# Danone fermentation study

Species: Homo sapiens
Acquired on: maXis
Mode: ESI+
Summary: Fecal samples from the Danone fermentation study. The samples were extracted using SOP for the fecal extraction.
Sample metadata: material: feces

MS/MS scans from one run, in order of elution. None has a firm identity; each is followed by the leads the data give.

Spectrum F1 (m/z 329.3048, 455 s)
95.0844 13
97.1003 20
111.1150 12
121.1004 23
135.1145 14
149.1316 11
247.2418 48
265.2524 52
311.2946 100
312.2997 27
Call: C20H41O3+; most likely C20H40O3 as [M+H]+. No structure assigned. Confidence 0.99.
Chance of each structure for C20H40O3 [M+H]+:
ethyl 12-hydroxyoctadecanoate, CCCCCCC(O)CCCCCCCCCCC(=O)OCC (0.09)
ethyl 10-hydroxyoctadecanoate, CCCCCCCCC(O)CCCCCCCCC(=O)OCC (0.07)
ethyl 9-hydroxyoctadecanoate, CCCCCCCCCC(O)CCCCCCCC(=O)OCC (0.06)
something else (0.78)
Fragment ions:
265.2524 = C18H33O+ loss of C2H8O2
247.2418 = C18H31+ loss of C2H10O3
149.1316 = C11H17+
121.1004 = C9H13+
97.1003 = C7H13+
95.0844 = C7H11+

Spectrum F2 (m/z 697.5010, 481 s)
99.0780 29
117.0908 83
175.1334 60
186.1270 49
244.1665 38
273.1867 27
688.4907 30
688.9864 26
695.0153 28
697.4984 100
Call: Small ions: 117.0908 C6H13O2+.

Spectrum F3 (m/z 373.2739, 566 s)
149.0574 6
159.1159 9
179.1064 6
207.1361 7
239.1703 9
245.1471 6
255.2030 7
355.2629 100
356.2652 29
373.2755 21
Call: Composition C24H37O3+; not identified further. Possibly formed in the source.

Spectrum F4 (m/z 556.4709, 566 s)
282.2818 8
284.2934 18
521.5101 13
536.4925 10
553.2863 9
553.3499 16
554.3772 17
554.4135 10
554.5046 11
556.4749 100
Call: No confident match or formula.

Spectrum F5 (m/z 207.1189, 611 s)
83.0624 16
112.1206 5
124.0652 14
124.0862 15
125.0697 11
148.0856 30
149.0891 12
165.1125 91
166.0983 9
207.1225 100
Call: Small ions: 124.0862 C6H10N3+.

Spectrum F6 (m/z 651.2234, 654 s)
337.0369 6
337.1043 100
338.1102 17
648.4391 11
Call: Ranked ion formulas (unconfirmed): C29H40NaO15+ (score 0.09, explains 45%).

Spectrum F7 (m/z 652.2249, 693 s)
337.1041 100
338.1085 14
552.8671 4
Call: Best ion formula, uncertain: C36H36NaO10+. What was isolated is the M+1 isotope of that ion. Confidence 0.72.
